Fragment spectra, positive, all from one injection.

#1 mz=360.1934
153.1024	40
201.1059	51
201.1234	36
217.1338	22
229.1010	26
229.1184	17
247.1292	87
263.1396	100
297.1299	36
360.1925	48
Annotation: Tentative composition C19H26N3O4+. This scan alone may not settle the call. It comes off at 2.4 min.
Fragment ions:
  m/z 153.1024 C8H13N2O+
  m/z 201.1234 C9H17N2O3+ (C10H9NO lost)
  m/z 217.1338 C13H17N2O+ (C6H9NO3 lost)
  m/z 229.1010 C18H13+ (CH13N3O4 lost)
  m/z 229.1184 C10H17N2O4+ (C9H9N lost)
  m/z 263.1396 C14H19N2O3+ (C5H7NO lost)
  m/z 360.1925 C19H26N3O4+ (precursor)

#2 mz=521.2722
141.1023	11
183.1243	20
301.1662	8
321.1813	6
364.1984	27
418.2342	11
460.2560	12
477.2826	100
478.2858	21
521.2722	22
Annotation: Tentative composition C24H37N6O7+. It comes off at 2.5 min.
Fragment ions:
  m/z 141.1023 C7H13N2O+
  m/z 183.1243 C8H15N4O+
  m/z 301.1662 C16H21N4O2+
  m/z 321.1813 C17H25N2O4+
  m/z 364.1984 C17H26N5O4+ (C7H11NO3 lost)
  m/z 418.2342 C22H32N3O5+ (C2H5N3O2 lost)
  m/z 460.2560 C23H34N5O5+ (CH3NO2 lost)
  m/z 477.2826 C23H37N6O5+ (CO2 lost)
  m/z 521.2722 C24H37N6O7+ (precursor)

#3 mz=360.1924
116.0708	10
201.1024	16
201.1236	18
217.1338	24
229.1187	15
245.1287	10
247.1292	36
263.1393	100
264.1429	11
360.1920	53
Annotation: Tentatively Pro-Pro-Phe, O=C(O)C(Cc1ccccc1)NC(=O)C1CCCN1C(=O)C1CCCN1 or a related isomer (C19H25N3O4, [M+H]+). Likely class: Polypeptides. It comes off at 2.5 min.
Fragment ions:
  m/z 116.0708 C5H10NO2+
  m/z 201.1024 C12H13N2O+ (C7H13NO3 lost)
  m/z 201.1236 C9H17N2O3+ (C10H9NO lost)
  m/z 217.1338 C13H17N2O+ (C6H9NO3 lost)
  m/z 229.1187 C10H17N2O4+ (C9H9N lost)
  m/z 245.1287 C14H17N2O2+ (C5H9NO2 lost)
  m/z 263.1393 C14H19N2O3+ (C5H7NO lost)
  m/z 360.1920 C19H26N3O4+ (precursor)
Structure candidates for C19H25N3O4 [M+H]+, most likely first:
  Pro-Pro-Phe, O=C(O)C(Cc1ccccc1)NC(=O)C1CCCN1C(=O)C1CCCN1 (0.52)
  Pro-Phe-Pro, O=C(NC(Cc1ccccc1)C(=O)N1CCCC1C(=O)O)C1CCCN1 (0.07)
  Phe-Pro-Pro, NC(Cc1ccccc1)C(=O)N1CCCC1C(=O)N1CCCC1C(=O)O (0.03)
  other (0.38)

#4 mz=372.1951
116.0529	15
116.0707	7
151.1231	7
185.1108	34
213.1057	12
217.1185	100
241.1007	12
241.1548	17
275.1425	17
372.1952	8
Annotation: Ion C17H30N3O4S+, likely [M+H]+ of C17H29N3O4S; structure open. It comes off at 2.6 min.
Fragment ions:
  m/z 116.0529 C5H10NS+
  m/z 116.0707 C5H10NO2+
  m/z 151.1231 C9H15N2+
  m/z 185.1108 C9H17N2S+ (C8H13NO4 lost)
  m/z 213.1057 C10H17N2OS+ (C7H13NO3 lost)
  m/z 217.1185 C9H17N2O4+ (C8H13NS lost)
  m/z 241.1007 C11H17N2O2S+ (C6H13NO2 lost)
  m/z 241.1548 C12H21N2O3+ (C5H9NOS lost)
  m/z 275.1425 C12H23N2O3S+ (C5H7NO lost)
  m/z 372.1952 C17H30N3O4S+ (precursor)

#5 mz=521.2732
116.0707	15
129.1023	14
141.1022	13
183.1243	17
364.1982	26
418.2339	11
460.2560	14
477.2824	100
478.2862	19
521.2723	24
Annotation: Tentative composition C24H37N6O7+. It comes off at 2.6 min.
Fragment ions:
  m/z 116.0707 C5H10NO2+
  m/z 141.1022 C7H13N2O+
  m/z 183.1243 C8H15N4O+
  m/z 364.1982 C17H26N5O4+ (C7H11NO3 lost)
  m/z 418.2339 C22H32N3O5+ (C2H5N3O2 lost)
  m/z 460.2560 C23H34N5O5+ (CH3NO2 lost)
  m/z 477.2824 C23H37N6O5+ (CO2 lost)
  m/z 521.2723 C24H37N6O7+ (precursor)

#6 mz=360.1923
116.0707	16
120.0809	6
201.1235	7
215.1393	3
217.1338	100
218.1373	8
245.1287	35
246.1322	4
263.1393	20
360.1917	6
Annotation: Likely Pro-Phe-Pro, O=C(NC(Cc1ccccc1)C(=O)N1CCCC1C(=O)O)C1CCCN1 or a close isomer (C19H25N3O4, [M+H]+). Likely class: Polypeptides. It comes off at 2.6 min.
Fragment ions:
  m/z 116.0707 C5H10NO2+
  m/z 201.1235 C9H17N2O3+ (C10H9NO lost)
  m/z 217.1338 C13H17N2O+ (C6H9NO3 lost)
  m/z 245.1287 C14H17N2O2+ (C5H9NO2 lost)
  m/z 263.1393 C14H19N2O3+ (C5H7NO lost)
  m/z 360.1917 C19H26N3O4+ (precursor)
Structure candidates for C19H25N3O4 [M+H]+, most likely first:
  Pro-Phe-Pro, O=C(NC(Cc1ccccc1)C(=O)N1CCCC1C(=O)O)C1CCCN1 (0.73)
  Phe-Pro-Pro, NC(Cc1ccccc1)C(=O)N1CCCC1C(=O)N1CCCC1C(=O)O (0.08)
  other (0.19)

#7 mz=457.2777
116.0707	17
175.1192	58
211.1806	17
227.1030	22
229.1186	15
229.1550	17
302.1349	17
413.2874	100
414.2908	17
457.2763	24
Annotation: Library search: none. Formula: undetermined. Mass differences fit CO2 to 413.2874. Fragments with one fitting formula: 116.0707 C5H10NO2+. It comes off at 2.6 min.

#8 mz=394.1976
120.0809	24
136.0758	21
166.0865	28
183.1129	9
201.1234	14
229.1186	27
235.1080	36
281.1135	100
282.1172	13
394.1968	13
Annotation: Tentatively Leu-Asp-Phe, CC(C)CC(N)C(=O)NC(CC(=O)O)C(=O)NC(Cc1ccccc1)C(=O)O or a related isomer (C19H27N3O6, [M+H]+). It comes off at 2.7 min.
Fragment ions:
  m/z 136.0758 C8H10NO+
  m/z 166.0865 C9H12NO2+
  m/z 183.1129 C9H15N2O2+
  m/z 201.1234 C9H17N2O3+ (C10H11NO3 lost)
  m/z 229.1186 C10H17N2O4+ (C9H11NO2 lost)
  m/z 235.1080 C12H15N2O3+ (C7H13NO3 lost)
  m/z 281.1135 C13H17N2O5+ (C6H11NO lost)
  m/z 394.1968 C19H28N3O6+ (precursor)

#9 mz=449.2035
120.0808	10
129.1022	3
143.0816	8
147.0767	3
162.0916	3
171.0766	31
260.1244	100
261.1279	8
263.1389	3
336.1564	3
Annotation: Tentative composition C21H29N4O7+. It comes off at 2.7 min.
Fragment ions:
  m/z 143.0816 C6H11N2O2+
  m/z 171.0766 C7H11N2O3+
  m/z 260.1244 C10H18N3O5+ (C11H11NO2 lost)

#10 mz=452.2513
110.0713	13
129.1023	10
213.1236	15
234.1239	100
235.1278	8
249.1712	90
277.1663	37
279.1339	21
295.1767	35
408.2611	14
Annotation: Tentative composition C21H34N5O6+. It comes off at 2.9 min.
Fragment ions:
  m/z 110.0713 C5H8N3+
  m/z 213.1236 C10H17N2O3+
  m/z 234.1239 C12H16N3O2+
  m/z 249.1712 C13H21N4O+
  m/z 277.1663 C14H21N4O2+ (C7H13NO4 lost)
  m/z 279.1339 C14H19N2O4+ (C7H15N3O2 lost)
  m/z 295.1767 C14H23N4O3+ (C7H11NO3 lost)
  m/z 408.2611 C20H34N5O4+ (CO2 lost)

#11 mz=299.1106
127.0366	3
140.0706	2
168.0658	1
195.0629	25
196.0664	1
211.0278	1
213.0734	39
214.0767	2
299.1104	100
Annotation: [M+Na]+ of C12H20O7, probably 3R-[3R-(3R-Hydroxybutyryloxy)-butyryloxy)buteric acid, CC(O)CC(=O)OC(C)CC(=O)OC(C)CC(=O)O. It comes off at 3.1 min.
Fragment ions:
  m/z 127.0366 C4H8NaO3+ (C8H12O4 lost)
  m/z 195.0629 C8H12NaO4+ (C4H8O3 lost)
  m/z 213.0734 C8H14NaO5+ (C4H6O2 lost)
  m/z 299.1104 C12H20NaO7+ (precursor)
Structure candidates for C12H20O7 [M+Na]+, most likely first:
  3R-[3R-(3R-Hydroxybutyryloxy)-butyryloxy)buteric acid, CC(O)CC(=O)OC(C)CC(=O)OC(C)CC(=O)O (0.71)
  other (0.29)

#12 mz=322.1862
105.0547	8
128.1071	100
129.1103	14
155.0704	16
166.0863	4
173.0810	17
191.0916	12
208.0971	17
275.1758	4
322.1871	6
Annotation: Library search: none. Tentative formulas, best first: C14H28NO7+ (80% of fragment height). Under C14H28NO7+: fragment formulas: 208.0971 C11H14NO3+, 191.0916 C8H15O5+, 173.0810 C8H13O4+, 166.0863 C9H12NO2+, 155.0704 C8H11O3+, 128.1071 C7H14NO+, 105.0547 C4H9O3+. It comes off at 3.1 min.

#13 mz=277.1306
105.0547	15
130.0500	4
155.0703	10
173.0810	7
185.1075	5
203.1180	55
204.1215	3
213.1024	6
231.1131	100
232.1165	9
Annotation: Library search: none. Formula: undetermined. Fragments with one fitting formula: 155.0703 C8H11O3+, 105.0547 C4H9O3+. It comes off at 3.2 min.

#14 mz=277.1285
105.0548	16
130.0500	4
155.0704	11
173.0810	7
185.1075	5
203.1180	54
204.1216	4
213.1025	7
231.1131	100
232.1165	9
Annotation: Composition C12H21O7+; not identified further. This scan alone may not settle the call. Some main peaks are unassigned, so the spectrum may be mixed. It comes off at 3.2 min.

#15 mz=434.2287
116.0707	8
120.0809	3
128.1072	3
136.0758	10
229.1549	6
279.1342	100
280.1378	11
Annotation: Ion C22H32N3O6+, likely [M+H]+ of C22H31N3O6; structure open. This scan alone may not settle the call. It comes off at 3.3 min.
Fragment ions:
  m/z 116.0707 C5H10NO2+
  m/z 136.0758 C8H10NO+
  m/z 229.1549 C11H21N2O3+
  m/z 279.1342 C14H19N2O4+ (C8H13NO2 lost)

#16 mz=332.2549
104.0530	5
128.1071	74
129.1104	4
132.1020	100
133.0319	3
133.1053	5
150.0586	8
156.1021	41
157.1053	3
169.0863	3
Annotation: Ion C16H34N3O4+, likely [M+NH4]+ of C16H30N2O4; structure open. Likely class: Carboxylic acids and derivatives. It comes off at 3.4 min.
Fragment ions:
  m/z 128.1071 C7H14NO+
  m/z 132.1020 C6H14NO2+
  m/z 156.1021 C8H14NO2+ (C8H20N2O2 lost)

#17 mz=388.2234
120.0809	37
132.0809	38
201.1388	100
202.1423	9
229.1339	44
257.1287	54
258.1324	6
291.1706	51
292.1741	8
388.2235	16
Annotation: Ion C21H30N3O4+, likely [M+H]+ of C21H29N3O4; structure open. Likely class: Carboxylic acids and derivatives. It comes off at 3.4 min.
Fragment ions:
  m/z 132.0809 C9H10N+
  m/z 201.1388 C13H17N2+ (C8H13NO4 lost)
  m/z 229.1339 C14H17N2O+ (C7H13NO3 lost)
  m/z 257.1287 C15H17N2O2+ (C6H13NO2 lost)
  m/z 291.1706 C16H23N2O3+ (C5H7NO lost)
  m/z 388.2235 C21H30N3O4+ (precursor)

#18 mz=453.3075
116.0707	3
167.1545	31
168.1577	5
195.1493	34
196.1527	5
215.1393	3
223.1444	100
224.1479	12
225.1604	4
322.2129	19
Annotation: Ion C23H41N4O5+, likely [M+H]+ of C23H40N4O5; structure open. It comes off at 3.5 min.
Fragment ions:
  m/z 167.1545 C10H19N2+
  m/z 195.1493 C11H19N2O+
  m/z 223.1444 C12H19N2O2+
  m/z 225.1604 C12H21N2O2+
  m/z 322.2129 C17H28N3O3+ (C6H13NO2 lost)

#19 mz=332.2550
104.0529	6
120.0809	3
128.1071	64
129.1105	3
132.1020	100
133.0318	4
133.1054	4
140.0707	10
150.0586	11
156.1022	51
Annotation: Ion C16H34N3O4+, likely [M+NH4]+ of C16H30N2O4; structure open. Likely class: Carboxylic acids and derivatives. It comes off at 3.6 min.
Fragment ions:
  m/z 128.1071 C7H14NO+
  m/z 132.1020 C6H14NO2+
  m/z 140.0707 C7H10NO2+ (C9H24N2O2 lost)
  m/z 156.1022 C8H14NO2+ (C8H20N2O2 lost)

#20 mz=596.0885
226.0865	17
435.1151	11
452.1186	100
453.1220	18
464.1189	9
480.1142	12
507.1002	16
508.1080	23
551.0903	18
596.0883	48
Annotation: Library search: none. Tentative formulas, best first: C25H26NO12S2+ (93% of fragment height). Under C25H26NO12S2+: main product ions: 508.1080 C23H26NO8S2+, 226.0865 C14H12NO2+. It comes off at 4.0 min.

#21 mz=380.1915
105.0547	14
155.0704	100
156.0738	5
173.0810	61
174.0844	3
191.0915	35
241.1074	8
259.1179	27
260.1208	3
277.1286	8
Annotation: Tentatively CC(O)CC(=O)OC(C)CC(=O)OC(C)CC(=O)OC(C)CC(=O)O (C16H26O9, [M+NH4]+). Likely class: Carboxylic acids and derivatives. It comes off at 4.1 min.
Fragment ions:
  m/z 105.0547 C4H9O3+
  m/z 155.0704 C8H11O3+
  m/z 173.0810 C8H13O4+
  m/z 191.0915 C8H15O5+ (C8H15NO4 lost)
  m/z 259.1179 C12H19O6+ (C4H11NO3 lost)
  m/z 277.1286 C12H21O7+ (C4H9NO2 lost)
Structure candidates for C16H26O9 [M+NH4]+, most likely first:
  CC(O)CC(=O)OC(C)CC(=O)OC(C)CC(=O)OC(C)CC(=O)O (0.57)
  other (0.43)

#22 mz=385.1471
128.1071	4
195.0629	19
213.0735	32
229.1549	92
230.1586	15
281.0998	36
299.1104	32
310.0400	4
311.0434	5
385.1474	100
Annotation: Ion C16H26NaO9+, likely [M+Na]+ of C16H26O9; structure open. Likely class: Carboxylic acids and derivatives. It comes off at 4.1 min.
Fragment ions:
  m/z 195.0629 C8H12NaO4+ (C8H14O5 lost)
  m/z 213.0735 C8H14NaO5+ (C8H12O4 lost)
  m/z 281.0998 C12H18NaO6+ (C4H8O3 lost)
  m/z 299.1104 C12H20NaO7+ (C4H6O2 lost)
  m/z 385.1474 C16H26NaO9+ (precursor)
Structure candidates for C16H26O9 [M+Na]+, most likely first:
  CC(O)CC(=O)OC(C)CC(=O)OC(C)CC(=O)OC(C)CC(=O)O (0.46)
  CC(=O)CC(=O)OCC(CCOC(=O)CC(C)O)OC(=O)CC(C)O (0.03)
  other (0.51)

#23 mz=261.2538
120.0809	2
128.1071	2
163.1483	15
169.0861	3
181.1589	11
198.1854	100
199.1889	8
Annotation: Tentative composition C14H33N2O2+. It comes off at 4.1 min.
Fragment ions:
  m/z 198.1854 C12H24NO+ (C2H9NO lost)

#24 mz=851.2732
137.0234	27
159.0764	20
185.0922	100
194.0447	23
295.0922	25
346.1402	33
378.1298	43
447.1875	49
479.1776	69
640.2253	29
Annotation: Tentatively Bacillibactin F, CC1OC(=O)C(NC(=O)CNC(=O)c2cccc(O)c2O)C(C)OC(=O)C(NC(=O)CNC(=O)c2cccc(O)c2O)C(C)OC(=O)C1NC(=O)CNC(=O)c1ccccc1 or a related isomer (C39H42N6O16, [M+H]+). It comes off at 4.6 min.
Fragment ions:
  m/z 137.0234 C7H5O3+
  m/z 159.0764 C6H11N2O3+
  m/z 185.0922 C8H13N2O3+
  m/z 194.0447 C9H8NO4+
  m/z 295.0922 C13H15N2O6+
  m/z 346.1402 C17H20N3O5+
  m/z 378.1298 C17H20N3O7+
Structure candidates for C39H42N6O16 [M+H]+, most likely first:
  Bacillibactin F, CC1OC(=O)C(NC(=O)CNC(=O)c2cccc(O)c2O)C(C)OC(=O)C(NC(=O)CNC(=O)c2cccc(O)c2O)C(C)OC(=O)C1NC(=O)CNC(=O)c1ccccc1 (0.11)
  other (0.89)

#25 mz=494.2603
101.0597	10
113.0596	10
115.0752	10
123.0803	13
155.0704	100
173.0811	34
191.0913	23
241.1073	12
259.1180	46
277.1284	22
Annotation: Ion C22H40NO11+, likely [M+NH4]+ of C22H36O11; structure open. This scan alone may not settle the call. It comes off at 4.8 min.
Fragment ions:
  m/z 101.0597 C5H9O2+
  m/z 113.0596 C6H9O2+
  m/z 115.0752 C6H11O2+
  m/z 123.0803 C8H11O+
  m/z 155.0704 C8H11O3+
  m/z 173.0811 C8H13O4+
  m/z 191.0913 C8H15O5+
  m/z 241.1073 C12H17O5+
  m/z 259.1180 C12H19O6+
  m/z 277.1284 C12H21O7+

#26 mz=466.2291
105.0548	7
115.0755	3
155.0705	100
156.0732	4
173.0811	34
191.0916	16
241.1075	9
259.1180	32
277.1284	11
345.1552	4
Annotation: [M+NH4]+ of C20H32O11, probably CC(O)CC(=O)OC(C)CC(=O)OC(C)CC(=O)OC(C)CC(=O)OC(C)CC(=O)O. It comes off at 4.8 min.
Fragment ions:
  m/z 105.0548 C4H9O3+
  m/z 155.0705 C8H11O3+
  m/z 173.0811 C8H13O4+
  m/z 191.0916 C8H15O5+
  m/z 241.1075 C12H17O5+
  m/z 259.1180 C12H19O6+
  m/z 277.1284 C12H21O7+ (C8H15NO4 lost)
  m/z 345.1552 C16H25O8+ (C4H11NO3 lost)
Structure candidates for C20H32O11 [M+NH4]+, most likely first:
  CC(O)CC(=O)OC(C)CC(=O)OC(C)CC(=O)OC(C)CC(=O)OC(C)CC(=O)O (0.71)
  other (0.29)

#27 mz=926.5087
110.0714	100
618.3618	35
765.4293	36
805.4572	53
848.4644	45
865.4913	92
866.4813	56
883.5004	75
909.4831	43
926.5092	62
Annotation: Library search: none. Formula: undetermined. Mass differences fit NH3 to 909.4831, C6H6 to 848.4644. Fragments with one fitting formula: 110.0714 C5H8N3+. Possible markers: 110.0714 (histidine immonium). It comes off at 5.1 min.

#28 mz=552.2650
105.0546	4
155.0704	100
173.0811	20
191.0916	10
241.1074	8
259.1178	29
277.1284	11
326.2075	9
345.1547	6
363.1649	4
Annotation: [M+NH4]+ of C24H38O13, probably CC(O)CC(=O)OC(C)CC(=O)OC(C)CC(=O)OC(C)CC(=O)OC(C)CC(=O)OC(C)CC(=O)O. Likely class: Carboxylic acids and derivatives. It comes off at 5.4 min.
Fragment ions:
  m/z 105.0546 C4H9O3+
  m/z 155.0704 C8H11O3+
  m/z 173.0811 C8H13O4+
  m/z 191.0916 C8H15O5+
  m/z 241.1074 C12H17O5+
  m/z 259.1178 C12H19O6+
  m/z 277.1284 C12H21O7+
  m/z 345.1547 C16H25O8+
  m/z 363.1649 C16H27O9+ (C8H15NO4 lost)
Structure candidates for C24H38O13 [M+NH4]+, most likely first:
  CC(O)CC(=O)OC(C)CC(=O)OC(C)CC(=O)OC(C)CC(=O)OC(C)CC(=O)OC(C)CC(=O)O (0.74)
  other (0.26)

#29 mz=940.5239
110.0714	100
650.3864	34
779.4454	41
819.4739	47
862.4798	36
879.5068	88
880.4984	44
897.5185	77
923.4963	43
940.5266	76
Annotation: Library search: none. Formula: undetermined. Mass differences fit NH3 to 923.4963, HNCO to 897.5185, C6H6 to 862.4798. Fragments with one fitting formula: 110.0714 C5H8N3+. Possible markers: 110.0714 (histidine immonium). It comes off at 5.5 min.

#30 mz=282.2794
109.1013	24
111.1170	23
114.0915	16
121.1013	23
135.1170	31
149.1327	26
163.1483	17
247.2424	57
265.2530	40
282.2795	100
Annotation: A weak lead: FA 18:1 amide, C18H35NO, [M+H]+. It comes off at 8.2 min.
Fragment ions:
  m/z 109.1013 C8H13+ (C10H23NO lost)
  m/z 111.1170 C8H15+ (C10H21NO lost)
  m/z 114.0915 C6H12NO+ (C12H24 lost)
  m/z 121.1013 C9H13+ (C9H23NO lost)
  m/z 135.1170 C10H15+ (C8H21NO lost)
  m/z 149.1327 C11H17+ (C7H19NO lost)
  m/z 247.2424 C18H31+ (H2O + NH3 lost)
  m/z 265.2530 C18H33O+ (NH3 lost)
  m/z 282.2795 C18H36NO+ (precursor)

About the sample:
Organism or sample type: Variovorax sp. GV035
MS platform: Q Exactive
Material: culture supernatant
Strain: Variovorax sp. GV035
Method: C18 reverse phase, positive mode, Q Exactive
Medium: R2A
Extract: methanol-water (1:1)
Data set: Populus trees 153 microbial isolates
Tags: Populus tree, Plant-microbiome
